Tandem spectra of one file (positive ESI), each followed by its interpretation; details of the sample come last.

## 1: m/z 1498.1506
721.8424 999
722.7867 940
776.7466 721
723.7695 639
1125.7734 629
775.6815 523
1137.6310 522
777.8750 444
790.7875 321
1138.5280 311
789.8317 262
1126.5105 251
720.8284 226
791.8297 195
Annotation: Best ion formula, uncertain: C82H164NO17P2+. The selected precursor is its M+1 isotope peak. Retention time: 57.5 min.

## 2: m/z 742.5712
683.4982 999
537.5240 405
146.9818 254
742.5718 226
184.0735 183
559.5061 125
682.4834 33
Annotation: Best ion formula, uncertain: C40H82NNaO7P+. Estimated probability 0.71. Retention time: 57.4 min.
Fragment ions: 742.5718 C40H82NNaO7P+ precursor; 683.4982 C37H73NaO7P+ loss of C3H9N; 537.5240 C35H69O3+; 146.9818 C2H5NaO4P+

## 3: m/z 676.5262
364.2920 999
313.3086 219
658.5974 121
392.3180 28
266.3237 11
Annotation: Composition C37H75NO7P+; not identified further. A better scan would help confirm this. Retention time: 57.5 min.

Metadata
Sample origin: Homo sapiens
MS platform: LTQ Orbitrap Velos
Material: Calu-3 2B4 cells
Time: 0 hours
Treatment: mock infection
Method: lipidomics, positive mode
Title: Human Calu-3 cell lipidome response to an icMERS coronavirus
